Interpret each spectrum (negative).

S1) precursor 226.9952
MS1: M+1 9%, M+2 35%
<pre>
99.0072[917] "C4H3O3-"
111.0074[251] "C5H3O3-"
112.9865[999] "C4HO4-"
129.0179[258] "C5H5O4-"
173.0082[272] "C6H5O6-"
207.0187[222]
</pre>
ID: Ion C6H8ClO7-, likely [M-H]- of C6H9ClO7; structure open. A better scan would help confirm this. Retention 6.4 min. Energy setting: 30.
Possible structures (probability): O=C1OC(C(O)CO)C2(O)OC12O as [M+Cl]-: 0.06; 5-[(1S)-1,2-dihydroxyethyl]-4-hydroperoxyoxolane-2,3-dione, O=C1OC(C(O)CO)C(OO)C1=O as [M+Cl]-: 0.05; 5-[(1S)-1,2-dihydroxyethyl]-3,3-dihydroxyoxolane-2,4-dione, O=C1OC(C(O)CO)C(=O)C1(O)O as [M+Cl]-: 0.05; O=C(O)C(O)C(O)C(Cl)C(O)C(=O)O as [M-H]- (in silico): 0.03; other: 0.81

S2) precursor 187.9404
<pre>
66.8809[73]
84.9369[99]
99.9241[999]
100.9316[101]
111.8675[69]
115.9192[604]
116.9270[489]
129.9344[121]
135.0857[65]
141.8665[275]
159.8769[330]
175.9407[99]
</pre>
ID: Likely inorganic or metal-containing ion. Retention 6.5 min. Energy setting: 30.

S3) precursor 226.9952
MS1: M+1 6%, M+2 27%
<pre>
71.0117[130]
99.0073[732] "C4H3O3-"
111.0071[528] "C5H3O3-"
112.9864[999] "C4HO4-"
119.0976[156]
121.0379[129]
129.0173[215] "C5H5O4-"
</pre>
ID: Ion C6H8ClO7-, likely [M-H]- of C6H9ClO7; structure open. A better scan would help confirm this. Retention 6.5 min. Energy setting: 30.
Possible structures (probability): O=C1OC(C(O)CO)C2(O)OC12O as [M+Cl]-: 0.06; 5-[(1S)-1,2-dihydroxyethyl]-4-hydroperoxyoxolane-2,3-dione, O=C1OC(C(O)CO)C(OO)C1=O as [M+Cl]-: 0.05; 5-[(1S)-1,2-dihydroxyethyl]-3,3-dihydroxyoxolane-2,4-dione, O=C1OC(C(O)CO)C(=O)C1(O)O as [M+Cl]-: 0.05; O=C(O)C(O)C(O)C(Cl)C(O)C(=O)O as [M-H]- (in silico): 0.03; other: 0.81

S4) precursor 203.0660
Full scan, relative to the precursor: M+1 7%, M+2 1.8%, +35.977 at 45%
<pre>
74.9856[81]
96.0441[95] "C5H6NO-"
104.1082[90]
159.0759[96] "C6H11N2O3-"
160.0598[470] "C6H10NO4-"
203.0661[999] "C7H11N2O5- (precursor)"
</pre>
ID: Ion formula probably C7H11N2O5-. Retention 6.5 min. Energy setting: 30.

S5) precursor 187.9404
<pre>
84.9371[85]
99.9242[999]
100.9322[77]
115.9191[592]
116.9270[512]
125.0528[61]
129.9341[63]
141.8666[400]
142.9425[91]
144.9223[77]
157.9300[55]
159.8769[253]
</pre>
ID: Likely inorganic or metal-containing ion. Retention 6.5 min. Energy setting: 30.

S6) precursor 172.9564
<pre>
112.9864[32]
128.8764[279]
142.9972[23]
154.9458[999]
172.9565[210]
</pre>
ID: Neutral losses: H2O to 154.9458. Ranked ion formulas (unconfirmed): C7H3Cl2O- (score 0.25, explains 38%); C5H2ClN2OS- (score 0.19, explains 38%). The spectrum may be mixed. Retention 6.6 min. Energy setting: 30.

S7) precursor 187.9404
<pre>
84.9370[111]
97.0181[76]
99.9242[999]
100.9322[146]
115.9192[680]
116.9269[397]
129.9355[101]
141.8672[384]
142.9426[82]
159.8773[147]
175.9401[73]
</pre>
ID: Likely inorganic or metal-containing ion. Retention 6.6 min. Energy setting: 30.

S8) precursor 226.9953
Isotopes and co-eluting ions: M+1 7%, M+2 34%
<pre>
57.0329[163] "C3H5O-"
83.0126[190] "C4H3O2-"
99.0071[810] "C4H3O3-"
111.0070[355] "C5H3O3-"
112.9864[999] "C4HO4-"
138.1800[171]
142.9970[260] "C5H3O5-"
</pre>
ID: Ion C6H8ClO7-, likely [M-H]- of C6H9ClO7; structure open. A better scan would help confirm this. Retention 6.6 min. Energy setting: 30.
Possible structures (probability): O=C1OC(C(O)CO)C2(O)OC12O as [M+Cl]-: 0.06; 5-[(1S)-1,2-dihydroxyethyl]-4-hydroperoxyoxolane-2,3-dione, O=C1OC(C(O)CO)C(OO)C1=O as [M+Cl]-: 0.05; 5-[(1S)-1,2-dihydroxyethyl]-3,3-dihydroxyoxolane-2,4-dione, O=C1OC(C(O)CO)C(=O)C1(O)O as [M+Cl]-: 0.05; O=C(O)C(O)C(O)C(Cl)C(O)C(=O)O as [M-H]- (in silico): 0.03; other: 0.81

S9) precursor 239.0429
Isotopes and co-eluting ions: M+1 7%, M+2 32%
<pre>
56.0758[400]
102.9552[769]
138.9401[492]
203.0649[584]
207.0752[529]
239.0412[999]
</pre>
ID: The ion is C7H12ClN2O5-. This ion alone may not settle the call. Retention 6.6 min. Energy setting: 30.

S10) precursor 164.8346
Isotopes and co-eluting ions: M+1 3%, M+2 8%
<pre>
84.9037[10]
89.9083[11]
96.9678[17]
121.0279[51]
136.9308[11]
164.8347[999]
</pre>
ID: Likely inorganic or metal-containing ion. Retention 6.6 min. Energy setting: 30.

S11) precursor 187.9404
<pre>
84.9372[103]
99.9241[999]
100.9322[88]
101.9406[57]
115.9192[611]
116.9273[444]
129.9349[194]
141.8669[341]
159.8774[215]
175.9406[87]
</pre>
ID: Likely inorganic or metal-containing ion. Retention 6.6 min. Energy setting: 30.

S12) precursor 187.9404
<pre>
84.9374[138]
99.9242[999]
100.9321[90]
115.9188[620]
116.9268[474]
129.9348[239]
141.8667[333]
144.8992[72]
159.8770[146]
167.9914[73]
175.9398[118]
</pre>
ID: Likely inorganic or metal-containing ion. Retention 6.7 min. Energy setting: 30.

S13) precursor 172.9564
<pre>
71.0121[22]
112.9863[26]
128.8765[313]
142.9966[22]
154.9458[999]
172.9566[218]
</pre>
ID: Likely inorganic or metal-containing ion. A better scan would help confirm this. The spectrum may be mixed. Retention 6.7 min. Energy setting: 30.

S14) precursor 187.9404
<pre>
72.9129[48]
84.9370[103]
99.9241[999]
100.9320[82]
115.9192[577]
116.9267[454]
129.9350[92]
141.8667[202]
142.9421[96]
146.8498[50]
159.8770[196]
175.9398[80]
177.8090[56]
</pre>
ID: Likely inorganic or metal-containing ion. Retention 6.7 min. Energy setting: 30.

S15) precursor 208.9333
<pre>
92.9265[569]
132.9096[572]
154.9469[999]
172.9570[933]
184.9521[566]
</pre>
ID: Likely inorganic or metal-containing ion. Retention 6.8 min. Energy setting: 30.

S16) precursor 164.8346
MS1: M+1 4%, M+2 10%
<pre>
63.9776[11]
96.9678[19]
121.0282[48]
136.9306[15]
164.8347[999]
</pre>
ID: Likely inorganic or metal-containing ion. Retention 6.8 min. Energy setting: 30.

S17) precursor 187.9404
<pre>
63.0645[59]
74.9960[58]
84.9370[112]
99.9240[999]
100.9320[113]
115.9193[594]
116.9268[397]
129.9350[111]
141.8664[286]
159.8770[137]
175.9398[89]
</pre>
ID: Likely inorganic or metal-containing ion. Retention 6.8 min. Energy setting: 30.

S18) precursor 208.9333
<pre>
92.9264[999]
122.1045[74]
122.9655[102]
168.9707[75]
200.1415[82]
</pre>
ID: Likely inorganic or metal-containing ion. Retention 6.8 min. Energy setting: 30.

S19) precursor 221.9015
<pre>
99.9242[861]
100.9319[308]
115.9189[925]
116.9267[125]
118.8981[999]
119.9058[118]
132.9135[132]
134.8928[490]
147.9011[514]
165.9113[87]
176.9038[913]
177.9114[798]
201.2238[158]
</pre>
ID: Likely inorganic or metal-containing ion. Retention 6.8 min. Energy setting: 30.

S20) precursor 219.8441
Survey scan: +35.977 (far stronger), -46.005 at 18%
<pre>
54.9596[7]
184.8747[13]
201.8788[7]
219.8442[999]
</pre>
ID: Likely inorganic or metal-containing ion. Retention 6.8 min. Energy setting: 30.

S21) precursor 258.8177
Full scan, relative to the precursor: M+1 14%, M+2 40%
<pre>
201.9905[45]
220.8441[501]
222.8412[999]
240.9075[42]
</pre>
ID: Likely inorganic or metal-containing ion. Retention 6.8 min. Energy setting: 30.

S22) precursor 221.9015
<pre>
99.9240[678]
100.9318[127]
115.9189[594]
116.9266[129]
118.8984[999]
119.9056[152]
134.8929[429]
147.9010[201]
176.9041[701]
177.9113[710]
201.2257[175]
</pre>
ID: Likely inorganic or metal-containing ion. Retention 6.9 min. Energy setting: 30.

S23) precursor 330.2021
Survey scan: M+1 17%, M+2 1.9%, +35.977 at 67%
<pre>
67.9866[24]
73.1000[23]
108.0054[25]
130.0856[999] "C6H12NO2-"
140.0696[31]
169.0972[46] "C8H13N2O2-"
199.1075[196] "C9H15N2O3-"
199.1799[229] "C11H23N2O-"
201.1665[46]
256.2021[294]
300.1901[263] "C14H26N3O4-"
330.2023[895] "C15H28N3O5- (precursor)"
</pre>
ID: Tentatively Ser-Leu-Ile, CCC(C)C(NC(=O)C(CC(C)C)NC(=O)C(N)CO)C(=O)O or a related isomer (C15H29N3O5, [M-H]-). Likely class: Carboxylic acids and derivatives. Retention 6.9 min. Energy setting: 30.
Possible structures for C15H29N3O5 [M-H]- (probability): Ser-Leu-Leu, CC(C)CC(NC(=O)C(CC(C)C)NC(=O)C(N)CO)C(=O)O: 0.06; Ser-Ile-Leu, CCC(C)C(NC(=O)C(N)CO)C(=O)NC(CC(C)C)C(=O)O: 0.05; Ser-Ile-Ile, CCC(C)C(NC(=O)C(NC(=O)C(N)CO)C(C)CC)C(=O)O: 0.04; Ser-Leu-Ile, CCC(C)C(NC(=O)C(CC(C)C)NC(=O)C(N)CO)C(=O)O: 0.04; other: 0.81

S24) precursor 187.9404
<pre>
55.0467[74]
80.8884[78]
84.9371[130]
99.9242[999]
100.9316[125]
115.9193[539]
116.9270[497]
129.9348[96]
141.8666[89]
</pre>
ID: Likely inorganic or metal-containing ion. Retention 6.9 min. Energy setting: 30.

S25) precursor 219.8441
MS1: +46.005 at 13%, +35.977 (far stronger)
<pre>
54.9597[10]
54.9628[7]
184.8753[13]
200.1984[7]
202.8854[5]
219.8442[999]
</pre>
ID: Likely inorganic or metal-containing ion. Retention 7.0 min. Energy setting: 30.

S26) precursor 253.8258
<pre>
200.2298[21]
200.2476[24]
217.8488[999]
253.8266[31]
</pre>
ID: Likely inorganic or metal-containing ion. Retention 7.0 min. Energy setting: 30.

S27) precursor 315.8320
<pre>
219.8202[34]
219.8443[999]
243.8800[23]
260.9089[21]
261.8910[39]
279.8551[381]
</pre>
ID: Likely inorganic or metal-containing ion. A better scan would help confirm this. Retention 7.0 min. Energy setting: 30.

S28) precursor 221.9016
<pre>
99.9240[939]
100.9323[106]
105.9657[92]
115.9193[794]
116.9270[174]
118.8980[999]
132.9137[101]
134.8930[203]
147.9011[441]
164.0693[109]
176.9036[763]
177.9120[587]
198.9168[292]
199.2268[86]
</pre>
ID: Likely inorganic or metal-containing ion. Retention 7.0 min. Energy setting: 30.

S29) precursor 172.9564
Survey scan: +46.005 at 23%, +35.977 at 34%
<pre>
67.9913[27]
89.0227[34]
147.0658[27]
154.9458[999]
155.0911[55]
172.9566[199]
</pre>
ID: Likely inorganic or metal-containing ion. A better scan would help confirm this. Retention 7.0 min. Energy setting: 30.

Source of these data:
Organism or sample type: Homo sapiens
Acquired on: Thermo Q Exactive Plus Orbitrap
Material: jejunum lumen supernatant
Time: time point 2
Method: HILIC, negative mode
Sample metadata: factor: Time point 2
Data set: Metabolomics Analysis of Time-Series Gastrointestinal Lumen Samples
